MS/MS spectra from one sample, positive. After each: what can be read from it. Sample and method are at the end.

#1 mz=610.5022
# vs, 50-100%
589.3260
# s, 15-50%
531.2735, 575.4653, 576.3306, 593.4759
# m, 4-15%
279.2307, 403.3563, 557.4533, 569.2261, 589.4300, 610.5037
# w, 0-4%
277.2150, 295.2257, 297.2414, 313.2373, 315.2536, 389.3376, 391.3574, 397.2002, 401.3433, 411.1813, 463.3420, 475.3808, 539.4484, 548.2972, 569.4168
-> Ion formula probably C36H68NO6+. This scan alone may not settle the call. Some main peaks are unassigned, so the spectrum may be mixed. Retention 135 s.

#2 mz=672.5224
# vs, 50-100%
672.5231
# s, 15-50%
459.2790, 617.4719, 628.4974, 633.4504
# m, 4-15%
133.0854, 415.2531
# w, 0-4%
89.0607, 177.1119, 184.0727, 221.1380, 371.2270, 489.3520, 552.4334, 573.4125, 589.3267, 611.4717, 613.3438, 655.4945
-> Ion formula probably C34H74NO11+. This scan alone may not settle the call. Retention 135 s.

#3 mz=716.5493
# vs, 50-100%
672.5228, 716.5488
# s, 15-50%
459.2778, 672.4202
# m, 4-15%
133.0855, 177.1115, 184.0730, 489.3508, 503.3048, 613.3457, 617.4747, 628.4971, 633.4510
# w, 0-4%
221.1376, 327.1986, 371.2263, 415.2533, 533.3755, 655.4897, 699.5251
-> Ion formula probably C36H78NO12+. Retention 135 s.

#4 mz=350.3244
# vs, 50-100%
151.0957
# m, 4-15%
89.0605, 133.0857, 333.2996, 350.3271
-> [M+NH4]+ of C19H40O4; a weak lead is 2-[2-(2-tridecoxyethoxy)ethoxy]ethanol, CCCCCCCCCCCCCOCCOCCOCCO or something close to it. Class: Organooxygen compounds. Estimated probability 0.51. Retention 136 s.
Candidates for C19H40O4 [M+NH4]+, with the chance of each: 2-[2-(2-tridecoxyethoxy)ethoxy]ethanol, CCCCCCCCCCCCCOCCOCCOCCO: 51% | other: 49%
Assigned peaks: 151.0957 C6H15O4+ (C13H29N lost) | 333.2996 C19H41O4+ (NH3 lost) | 350.3271 C19H44NO4+ (precursor)

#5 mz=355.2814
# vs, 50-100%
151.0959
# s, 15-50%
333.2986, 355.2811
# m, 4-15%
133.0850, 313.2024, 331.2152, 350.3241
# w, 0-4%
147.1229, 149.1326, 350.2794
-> Ion formula probably C19H40NaO4+. Estimated probability 0.64. Retention 136 s.
Candidates for C19H40O4 [M+Na]+, with the chance of each: 2-[2-(2-tridecoxyethoxy)ethoxy]ethanol, CCCCCCCCCCCCCOCCOCCOCCO: 50% | other: 50%
Assigned peaks: 151.0959 C6H15O4+ | 355.2811 C19H40NaO4+ (precursor)

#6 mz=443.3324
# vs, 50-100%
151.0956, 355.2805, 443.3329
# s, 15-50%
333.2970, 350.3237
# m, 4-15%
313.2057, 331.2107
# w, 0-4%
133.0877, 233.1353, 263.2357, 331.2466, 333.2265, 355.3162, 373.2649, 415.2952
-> Ion formula probably C23H48NaO6+. Another ion of the same compound would help confirm this. Estimated probability 0.57. Retention 137 s.
Assigned peaks: 151.0956 C6H15O4+ | 333.2970 C19H41O4+ (C4H7NaO2 lost) | 355.2805 C19H40NaO4+ (C4H8O2 lost) | 443.3329 C23H48NaO6+ (precursor)

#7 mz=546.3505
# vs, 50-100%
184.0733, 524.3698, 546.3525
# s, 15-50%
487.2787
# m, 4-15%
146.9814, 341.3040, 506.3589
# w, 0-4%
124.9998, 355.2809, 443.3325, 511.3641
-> The ion is C26H54NNaO7P+. Estimated probability 1.00. Retention 137 s.
Assigned peaks: 146.9814 C2H5NaO4P+ | 341.3040 C21H41O3+ | 487.2787 C23H45NaO7P+ (C3H9N lost) | 546.3525 C26H54NNaO7P+ (precursor)

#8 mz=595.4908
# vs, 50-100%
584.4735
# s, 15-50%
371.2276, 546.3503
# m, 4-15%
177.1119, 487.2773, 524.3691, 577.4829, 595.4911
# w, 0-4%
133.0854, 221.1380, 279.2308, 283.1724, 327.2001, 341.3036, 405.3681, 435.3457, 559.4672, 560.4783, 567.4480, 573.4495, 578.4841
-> Ion formula probably C36H67O6+. Another ion of the same compound would help confirm this. Some main peaks are unassigned, so the spectrum may be mixed. Retention 137 s.

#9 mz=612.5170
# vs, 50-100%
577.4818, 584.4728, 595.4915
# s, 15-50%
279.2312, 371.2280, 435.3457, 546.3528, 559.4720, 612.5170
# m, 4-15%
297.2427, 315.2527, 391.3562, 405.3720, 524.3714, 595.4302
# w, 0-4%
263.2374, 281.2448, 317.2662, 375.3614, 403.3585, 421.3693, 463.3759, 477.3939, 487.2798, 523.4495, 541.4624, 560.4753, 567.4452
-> Likely formula C36H66O6 ([M+NH4]+, ion C36H70NO6+). Estimated probability 0.76. Retention 137 s.
Assigned peaks: 279.2312 C18H31O2+ | 297.2427 C18H33O3+ | 315.2527 C18H35O4+ | 391.3562 C26H47O2+ | 405.3720 C27H49O2+ | 559.4720 C36H63O4+ (2 H2O + NH3 lost) | 577.4818 C36H65O5+ (H2O + NH3 lost) | 595.4915 C36H67O6+ (NH3 lost) | 612.5170 C36H70NO6+ (precursor)

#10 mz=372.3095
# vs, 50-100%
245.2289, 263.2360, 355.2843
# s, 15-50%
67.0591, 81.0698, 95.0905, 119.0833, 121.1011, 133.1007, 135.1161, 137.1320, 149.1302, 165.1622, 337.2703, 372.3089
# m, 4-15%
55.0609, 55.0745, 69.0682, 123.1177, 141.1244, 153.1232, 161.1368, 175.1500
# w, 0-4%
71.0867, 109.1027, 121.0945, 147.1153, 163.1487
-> Ion formula probably C21H42NO4+. This scan alone may not settle the call. Retention 139 s.

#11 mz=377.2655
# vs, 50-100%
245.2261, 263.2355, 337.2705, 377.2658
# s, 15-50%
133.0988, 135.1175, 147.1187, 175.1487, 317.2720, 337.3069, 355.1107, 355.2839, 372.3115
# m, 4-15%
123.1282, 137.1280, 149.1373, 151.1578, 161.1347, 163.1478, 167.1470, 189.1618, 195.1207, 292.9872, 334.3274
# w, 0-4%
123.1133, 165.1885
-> Ion formula probably C21H38NaO4+. Another ion of the same compound would help confirm this. Estimated probability 0.80. Retention 139 s.
Assigned peaks: 135.1175 C10H15+ | 163.1478 C12H19+ | 175.1487 C13H19+ | 245.2261 C18H29+ (C3H9NaO4 lost) | 377.2658 C21H38NaO4+ (precursor)

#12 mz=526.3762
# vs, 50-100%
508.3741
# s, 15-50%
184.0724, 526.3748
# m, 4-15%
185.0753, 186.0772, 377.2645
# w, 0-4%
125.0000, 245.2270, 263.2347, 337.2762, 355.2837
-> Ion formula probably C26H55NO7P+. The selected precursor is its M+2 isotope peak. Retention 139 s.

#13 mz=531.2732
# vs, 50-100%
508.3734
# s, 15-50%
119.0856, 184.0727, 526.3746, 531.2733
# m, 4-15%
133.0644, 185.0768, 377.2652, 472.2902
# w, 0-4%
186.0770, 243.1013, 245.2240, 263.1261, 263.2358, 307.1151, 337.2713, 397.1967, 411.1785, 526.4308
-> Ion formula probably C33H39O6+. Another ion of the same compound would help confirm this. Some main peaks are unassigned, so the spectrum may be mixed. Retention 140 s.

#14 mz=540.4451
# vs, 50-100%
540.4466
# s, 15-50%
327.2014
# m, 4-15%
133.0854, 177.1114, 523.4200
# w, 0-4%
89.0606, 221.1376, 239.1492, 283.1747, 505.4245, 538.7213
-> Likely formula C28H58O8 ([M+NH4]+, ion C28H62NO8+). Estimated probability 0.87. Retention 142 s.
Candidates for C28H58O8 [M+NH4]+, with the chance of each: CCCCCCCCCCCCCCOCCOCCOCCOCCOCCOCCOCCO: 26% | CCCCCCCCCCCCC(C)OCCOCCOCCOCCOCCOCCOCCO (in silico): 6% | other: 68%
Assigned peaks: 327.2014 C14H31O8+ | 523.4200 C28H59O8+ (NH3 lost) | 540.4466 C28H62NO8+ (precursor)

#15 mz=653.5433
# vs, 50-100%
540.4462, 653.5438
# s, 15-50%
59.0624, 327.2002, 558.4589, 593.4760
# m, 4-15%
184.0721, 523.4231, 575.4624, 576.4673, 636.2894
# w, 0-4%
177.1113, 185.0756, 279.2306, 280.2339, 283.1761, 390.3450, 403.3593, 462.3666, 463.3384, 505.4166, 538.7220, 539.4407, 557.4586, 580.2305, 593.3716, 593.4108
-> Ion formula probably C38H73N2O6+. Another ion of the same compound would help confirm this. Estimated probability 0.77. Retention 142 s.
Assigned peaks: 575.4624 C36H63O5+ (C2H10N2O lost) | 593.4760 C36H65O6+ (C2H8N2 lost) | 653.5438 C38H73N2O6+ (precursor)

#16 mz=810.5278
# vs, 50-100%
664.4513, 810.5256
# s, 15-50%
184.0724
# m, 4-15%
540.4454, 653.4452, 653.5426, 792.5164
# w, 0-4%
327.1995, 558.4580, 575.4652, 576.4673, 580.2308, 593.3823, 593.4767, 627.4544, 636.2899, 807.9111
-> Ion formula probably C44H77NO10P+. Class: Glycerophospholipids. Estimated probability 0.70. Retention 143 s.
Assigned peaks: 184.0724 C5H15NO4P+ | 593.4767 C36H65O6+ | 792.5164 C44H75NO9P+ (H2O lost) | 810.5256 C44H77NO10P+ (precursor)

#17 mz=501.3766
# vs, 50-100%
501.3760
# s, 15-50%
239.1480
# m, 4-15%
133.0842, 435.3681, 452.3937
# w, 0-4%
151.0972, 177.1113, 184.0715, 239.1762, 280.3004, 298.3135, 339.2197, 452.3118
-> Likely formula C26H54O7 ([M+Na]+, ion C26H54NaO7+). Another ion of the same compound would help confirm this. Estimated probability 0.89. Retention 146 s.
Assigned peaks: 151.0972 C6H15O4+ | 239.1480 C10H23O6+ | 435.3681 C24H51O6+ (C2H3NaO lost) | 501.3760 C26H54NaO7+ (precursor)

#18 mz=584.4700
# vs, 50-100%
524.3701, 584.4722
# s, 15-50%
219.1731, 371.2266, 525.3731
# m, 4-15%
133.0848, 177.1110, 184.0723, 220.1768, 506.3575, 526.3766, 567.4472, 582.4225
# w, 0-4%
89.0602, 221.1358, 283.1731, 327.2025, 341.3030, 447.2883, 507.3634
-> Ion formula probably C30H66NO9+. This scan alone may not settle the call. Retention 147 s.

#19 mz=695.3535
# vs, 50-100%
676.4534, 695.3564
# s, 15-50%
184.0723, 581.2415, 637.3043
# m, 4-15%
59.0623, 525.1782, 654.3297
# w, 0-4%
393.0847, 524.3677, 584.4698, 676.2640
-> Ion formula probably C35H57N2O8P2+. Another ion of the same compound would help confirm this. Retention 148 s.

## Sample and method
Organism or sample type: Homo sapiens
This injection: material: plasma
Title: Metabolomics Workbench ST000668 - GNPS - Diet manipulation on the lipidome
